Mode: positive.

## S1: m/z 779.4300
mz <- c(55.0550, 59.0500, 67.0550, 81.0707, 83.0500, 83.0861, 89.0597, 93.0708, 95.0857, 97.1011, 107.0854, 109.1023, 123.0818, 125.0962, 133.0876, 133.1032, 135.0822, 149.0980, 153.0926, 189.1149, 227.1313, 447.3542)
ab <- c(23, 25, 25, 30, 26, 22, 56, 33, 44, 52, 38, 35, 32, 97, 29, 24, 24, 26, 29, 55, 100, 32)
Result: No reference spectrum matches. Formula: undetermined. Fragments with one fitting formula: 109.1023 C8H13+, 107.0854 C8H11+, 97.1011 C7H13+, 95.0857 C7H11+, 93.0708 C7H9+, 89.0597 C4H9O2+, 83.0861 C6H11+, 83.0500 C5H7O+, 81.0707 C6H9+, 67.0550 C5H7+, 59.0500 C3H7O+, 55.0550 C4H7+. Eluted at 5.0 min.

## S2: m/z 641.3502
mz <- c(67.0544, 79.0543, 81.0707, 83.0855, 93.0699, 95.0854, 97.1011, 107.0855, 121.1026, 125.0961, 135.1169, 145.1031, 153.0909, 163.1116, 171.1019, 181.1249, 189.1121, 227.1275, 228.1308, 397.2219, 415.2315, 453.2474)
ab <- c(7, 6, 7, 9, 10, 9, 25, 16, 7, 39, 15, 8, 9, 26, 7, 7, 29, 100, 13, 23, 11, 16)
ann <- c("C5H7+", "C6H7+", "C6H9+", "C6H11+", "C7H9+", "C7H11+", "C7H13+", "C8H11+", NA, NA, "C10H15+", NA, "C9H13O2+", "C11H15O+", "C9H15O3+", NA, "C9H17O4+", "C12H19O4+", NA, NA, NA, NA)
Result: Tentative composition C31H54NaO12+. Another ion of the same compound would help confirm this. Eluted at 5.0 min.

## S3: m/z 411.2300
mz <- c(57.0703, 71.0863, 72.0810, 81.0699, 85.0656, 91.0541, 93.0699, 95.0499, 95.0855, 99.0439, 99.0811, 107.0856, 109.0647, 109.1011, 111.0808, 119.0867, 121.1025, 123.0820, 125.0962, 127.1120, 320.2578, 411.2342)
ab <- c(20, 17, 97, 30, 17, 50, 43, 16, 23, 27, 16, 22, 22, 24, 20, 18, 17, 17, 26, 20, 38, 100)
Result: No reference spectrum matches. Ranked ion formulas (unconfirmed): C21H35N2O4S+ (96% of fragment height). Fragments with one fitting formula: 121.1025 C9H13+, 119.0867 C9H11+, 109.1011 C8H13+, 107.0856 C8H11+, 95.0855 C7H11+, 93.0699 C7H9+, 91.0541 C7H7+, 81.0699 C6H9+, 72.0810 C4H10N+, 71.0863 C5H11+, 57.0703 C4H9+. Eluted at 5.0 min.

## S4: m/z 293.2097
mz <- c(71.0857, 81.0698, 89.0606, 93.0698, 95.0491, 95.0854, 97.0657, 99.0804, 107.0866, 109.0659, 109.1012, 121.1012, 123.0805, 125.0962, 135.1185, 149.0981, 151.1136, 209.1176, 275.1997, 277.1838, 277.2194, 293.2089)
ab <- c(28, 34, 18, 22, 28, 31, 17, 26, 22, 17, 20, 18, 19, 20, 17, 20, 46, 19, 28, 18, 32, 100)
ann <- c("C5H11+", "C6H9+", NA, "C7H9+", "C6H7O+ loss of C12H22O2", "C7H11+ loss of C11H18O3", "C6H9O+ loss of C12H20O2", "C6H11O+ loss of C12H18O2", "C8H11+ loss of C10H18O3", "C7H9O+ loss of C11H20O2", "C8H13+ loss of C10H16O3", "C9H13+ loss of C9H16O3", NA, NA, NA, NA, NA, "C12H17O3+ loss of C6H12", "C18H27O2+ loss of H2O", NA, NA, "C18H29O3+ precursor")
Result: Composition C18H29O3+; not identified further. Eluted at 5.0 min.

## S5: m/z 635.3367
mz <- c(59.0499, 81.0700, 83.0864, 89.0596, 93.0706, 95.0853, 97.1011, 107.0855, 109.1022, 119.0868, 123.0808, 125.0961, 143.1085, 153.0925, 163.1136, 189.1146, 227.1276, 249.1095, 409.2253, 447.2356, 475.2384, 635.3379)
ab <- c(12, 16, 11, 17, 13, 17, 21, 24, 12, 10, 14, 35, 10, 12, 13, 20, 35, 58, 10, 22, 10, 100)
ann <- c("C3H7O+", "C6H9+", "C6H11+", "C4H9O2+", "C7H9+", "C7H11+", "C7H13+", "C8H11+", "C8H13+", "C9H11+", NA, NA, NA, NA, NA, NA, "C12H19O4+", "C12H18NaO4+", "C22H33O7+", NA, NA, "C32H52NaO11+ precursor")
Result: Tentative composition C32H52NaO11+. Another ion of the same compound would help confirm this. Eluted at 5.0 min.

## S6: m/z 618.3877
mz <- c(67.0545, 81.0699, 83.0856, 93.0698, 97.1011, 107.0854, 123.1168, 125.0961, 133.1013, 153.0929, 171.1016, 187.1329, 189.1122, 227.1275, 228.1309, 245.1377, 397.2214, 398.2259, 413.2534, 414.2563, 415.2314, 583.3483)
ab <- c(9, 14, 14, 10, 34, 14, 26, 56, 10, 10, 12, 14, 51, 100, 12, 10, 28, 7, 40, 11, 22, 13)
ann <- c("C5H7+", "C6H9+", "C6H11+", "C7H9+", "C7H13+", "C8H11+", "C9H15+", NA, "C10H13+", NA, "C9H15O3+", "C10H19O3+", "C9H17O4+", "C12H19O4+", NA, "C12H21O5+", "C21H33O7+", NA, "C22H37O7+", NA, "C21H35O8+", "C31H51O10+ loss of H2O + NH3")
Result: Tentative composition C31H56NO11+. Eluted at 5.0 min.

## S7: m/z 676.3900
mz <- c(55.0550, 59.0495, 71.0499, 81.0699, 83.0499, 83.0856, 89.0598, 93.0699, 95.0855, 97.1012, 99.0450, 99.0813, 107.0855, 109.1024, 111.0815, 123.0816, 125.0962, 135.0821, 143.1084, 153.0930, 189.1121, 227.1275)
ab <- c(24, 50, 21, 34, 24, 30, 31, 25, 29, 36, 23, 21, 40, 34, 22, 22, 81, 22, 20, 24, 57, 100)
ann <- c("C4H7+", "C3H7O+", "C4H7O+", "C6H9+", "C5H7O+", "C6H11+", "C4H9O2+", "C7H9+", "C7H11+", "C7H13+", "C5H7O2+", "C6H11O+", "C8H11+", "C8H13+", "C7H11O+", NA, NA, NA, NA, NA, "C9H17O4+", "C12H19O4+")
Result: Tentative composition C33H58NO13+. Eluted at 5.0 min.

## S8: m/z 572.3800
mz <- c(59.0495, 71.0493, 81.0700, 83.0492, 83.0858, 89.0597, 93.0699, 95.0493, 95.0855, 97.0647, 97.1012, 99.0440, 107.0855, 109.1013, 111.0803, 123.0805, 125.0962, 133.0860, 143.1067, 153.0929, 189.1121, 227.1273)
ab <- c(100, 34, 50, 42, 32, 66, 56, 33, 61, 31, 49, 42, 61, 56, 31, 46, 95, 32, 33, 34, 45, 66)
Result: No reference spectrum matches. Ranked ion formulas (unconfirmed): C30H54NO9+ (96% of fragment height). Fragments with one fitting formula: 109.1013 C8H13+, 107.0855 C8H11+, 97.1012 C7H13+, 95.0855 C7H11+, 93.0699 C7H9+, 89.0597 C4H9O2+, 83.0858 C6H11+, 81.0700 C6H9+, 59.0495 C3H7O+. Eluted at 5.0 min.

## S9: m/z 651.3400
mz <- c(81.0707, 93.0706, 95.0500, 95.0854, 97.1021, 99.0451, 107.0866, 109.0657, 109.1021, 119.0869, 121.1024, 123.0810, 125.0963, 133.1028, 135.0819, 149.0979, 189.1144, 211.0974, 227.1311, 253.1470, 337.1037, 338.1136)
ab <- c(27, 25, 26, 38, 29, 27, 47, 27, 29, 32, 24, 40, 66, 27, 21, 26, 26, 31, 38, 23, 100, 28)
ann <- c("C6H9+", "C7H9+", "C6H7O+", "C7H11+", "C7H13+", "C5H7O2+", "C8H11+", "C7H9O+", "C8H13+", "C9H11+", "C9H13+", NA, NA, NA, NA, NA, NA, "C11H15O4+", NA, NA, NA, NA)
Result: Tentative composition C34H51O12+. This spectrum alone may not be enough to confirm it. Eluted at 5.0 min.

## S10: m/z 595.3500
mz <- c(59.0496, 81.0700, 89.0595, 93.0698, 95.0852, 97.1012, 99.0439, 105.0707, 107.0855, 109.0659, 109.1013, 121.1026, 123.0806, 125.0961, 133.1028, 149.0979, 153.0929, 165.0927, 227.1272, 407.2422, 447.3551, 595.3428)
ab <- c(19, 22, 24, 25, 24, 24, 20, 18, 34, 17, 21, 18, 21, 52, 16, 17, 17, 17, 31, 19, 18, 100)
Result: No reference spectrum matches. Formula: undetermined. Fragments with one fitting formula: 121.1026 C9H13+, 109.1013 C8H13+, 109.0659 C7H9O+, 107.0855 C8H11+, 105.0707 C8H9+, 97.1012 C7H13+, 93.0698 C7H9+, 89.0595 C4H9O2+, 81.0700 C6H9+, 59.0496 C3H7O+. Eluted at 5.0 min.

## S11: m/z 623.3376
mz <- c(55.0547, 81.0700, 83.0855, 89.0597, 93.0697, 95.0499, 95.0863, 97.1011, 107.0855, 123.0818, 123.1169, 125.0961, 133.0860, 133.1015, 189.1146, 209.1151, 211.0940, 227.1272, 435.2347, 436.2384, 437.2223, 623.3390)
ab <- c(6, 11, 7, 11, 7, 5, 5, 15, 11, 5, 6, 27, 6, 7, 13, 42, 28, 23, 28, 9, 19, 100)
ann <- c("C4H7+", "C6H9+", "C6H11+", "C4H9O2+", "C7H9+", "C6H7O+", "C7H11+", "C7H13+", "C8H11+", NA, "C9H15+", NA, "C6H13O3+", "C10H13+", NA, "C10H18NaO3+", "C9H16NaO4+", NA, NA, NA, NA, "C31H52NaO11+ precursor")
Result: Ion C31H52NaO11+, likely [M+Na]+ of C31H52O11; structure open. Eluted at 5.0 min.

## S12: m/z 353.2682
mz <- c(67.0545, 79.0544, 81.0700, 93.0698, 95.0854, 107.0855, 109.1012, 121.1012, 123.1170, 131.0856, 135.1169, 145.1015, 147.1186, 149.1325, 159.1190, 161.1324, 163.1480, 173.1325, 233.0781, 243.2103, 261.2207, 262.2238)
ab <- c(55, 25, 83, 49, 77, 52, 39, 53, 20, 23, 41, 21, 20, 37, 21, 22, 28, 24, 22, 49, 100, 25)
ann <- c("C5H7+", "C6H7+", "C6H9+", "C7H9+", "C7H11+", "C8H11+", "C8H13+", "C9H13+", "C9H15+", "C10H11+", "C10H15+", "C11H13+", NA, "C11H17+", NA, "C12H17+ loss of C9H20O4", "C12H19+ loss of C9H18O4", "C13H17+ loss of C8H20O4", NA, "C18H27+ loss of C3H10O4", "C18H29O+ loss of C3H8O3", NA)
Result: A weak lead: MG 18:3, C21H36O4, [M+H]+. Eluted at 5.0 min.

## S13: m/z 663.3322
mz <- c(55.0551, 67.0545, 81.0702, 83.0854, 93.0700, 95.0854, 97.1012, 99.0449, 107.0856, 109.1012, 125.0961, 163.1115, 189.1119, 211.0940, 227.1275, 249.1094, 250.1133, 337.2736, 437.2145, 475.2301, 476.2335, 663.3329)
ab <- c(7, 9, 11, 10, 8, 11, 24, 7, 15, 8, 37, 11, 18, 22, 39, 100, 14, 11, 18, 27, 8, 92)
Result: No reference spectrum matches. Formula: undetermined. Fragments with one fitting formula: 109.1012 C8H13+, 107.0856 C8H11+, 99.0449 C5H7O2+, 97.1012 C7H13+, 95.0854 C7H11+, 93.0700 C7H9+, 83.0854 C6H11+, 81.0702 C6H9+, 67.0545 C5H7+, 55.0551 C4H7+. Eluted at 5.0 min.

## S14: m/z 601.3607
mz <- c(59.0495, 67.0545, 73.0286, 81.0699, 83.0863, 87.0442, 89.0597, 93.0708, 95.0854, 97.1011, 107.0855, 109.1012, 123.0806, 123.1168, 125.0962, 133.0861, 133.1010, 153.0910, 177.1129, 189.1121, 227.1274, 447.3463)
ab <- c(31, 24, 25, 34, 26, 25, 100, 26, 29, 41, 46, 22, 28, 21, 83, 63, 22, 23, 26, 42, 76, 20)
ann <- c("C3H7O+", "C5H7+", "C3H5O2+", "C6H9+", "C6H11+", "C4H7O2+", "C4H9O2+", "C7H9+", "C7H11+", "C7H13+", "C8H11+", "C8H13+", NA, "C9H15+", NA, "C6H13O3+", "C10H13+", "C9H13O2+", "C8H17O4+", "C9H17O4+", "C12H19O4+", "C28H47O4+ loss of C3H6O7")
Result: Ion C31H53O11+, likely [M+H]+ of C31H52O11; structure open. Another ion of the same compound would help confirm this. Eluted at 5.0 min.

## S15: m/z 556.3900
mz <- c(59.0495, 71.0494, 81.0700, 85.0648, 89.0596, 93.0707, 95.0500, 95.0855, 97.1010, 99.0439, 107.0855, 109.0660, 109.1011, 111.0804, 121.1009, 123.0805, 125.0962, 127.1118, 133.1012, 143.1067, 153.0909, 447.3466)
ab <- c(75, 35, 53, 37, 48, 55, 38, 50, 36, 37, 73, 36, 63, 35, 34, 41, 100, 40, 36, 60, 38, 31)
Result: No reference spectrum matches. Formula: undetermined. Fragments with one fitting formula: 133.1012 C10H13+, 109.1011 C8H13+, 109.0660 C7H9O+, 107.0855 C8H11+, 97.1010 C7H13+, 95.0855 C7H11+, 95.0500 C6H7O+, 93.0707 C7H9+, 89.0596 C4H9O2+, 81.0700 C6H9+, 59.0495 C3H7O+. Eluted at 5.0 min.

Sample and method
Source: Homo sapiens
Mass spectrometer: Q Exactive
Preparation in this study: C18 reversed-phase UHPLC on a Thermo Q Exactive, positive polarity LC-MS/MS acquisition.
Method: C18 RP-UHPLC, positive mode, Q Exactive
Material: feces
Dataset: ONR HumanStudy
Keywords: Sleep
